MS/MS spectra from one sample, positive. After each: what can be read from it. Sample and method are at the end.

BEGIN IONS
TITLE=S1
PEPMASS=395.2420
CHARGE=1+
395.2403 100 precursor
349.2344 51 C19H34NaO4+ loss of CH2O2
89.0608 9
85.0771 8
350.2430 8
303.2334 7 C20H31O2+ loss of H5NaO4
91.9232 7
133.0866 6
85.1023 6
330.3927 6
81.0707 6 C6H9+
110.0723 5
97.0659 5
95.0870 5
END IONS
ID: Best ion formula, uncertain: C20H36NaO6+. A better scan would help confirm this. Confidence 0.66. RT = 406 s

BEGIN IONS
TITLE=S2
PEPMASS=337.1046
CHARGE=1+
337.1040 100 precursor
95.0866 9 C7H11+
83.0866 6 C6H11+
109.1027 5
97.1022 5 C7H13+
81.0710 4
111.0811 4 C7H11O+
134.0730 4 C9H10O+•
149.1343 3
241.2414 3
85.1021 3 C6H13+
321.3199 3
END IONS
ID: Best ion formula, uncertain: C18H18NaO5+. A better scan would help confirm this. Confidence 0.75. RT = 408 s

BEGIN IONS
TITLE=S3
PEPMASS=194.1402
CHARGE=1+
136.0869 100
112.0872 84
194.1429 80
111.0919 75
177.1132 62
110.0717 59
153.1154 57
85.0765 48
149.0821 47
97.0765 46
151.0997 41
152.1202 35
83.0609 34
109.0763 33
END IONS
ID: Losses from the precursor: NH3 to 177.1132, C2H7N to 149.0821. Ranked ion formulas (unconfirmed): C9H16N5+, score 0.82. Top candidate: [M+H]+ of C9H15N5. Assuming C9H16N5+: fragment formulas: 149.0821 C7H9N4+, 136.0869 C7H10N3+, 112.0872 C5H10N3+, 111.0919 C6H11N2+, 110.0717 C5H8N3+, 109.0763 C6H9N2+, 97.0765 C5H9N2+, 85.0765 C4H9N2+, 83.0609 C4H7N2+. RT = 408 s

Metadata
Listed for the study as a whole: Homo sapiens, environmental samples
Acquired on: Orbitrap (Q-Exactive)
Study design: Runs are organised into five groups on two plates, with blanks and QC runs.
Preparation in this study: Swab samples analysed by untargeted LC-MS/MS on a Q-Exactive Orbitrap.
This injection: material: swab
Accession: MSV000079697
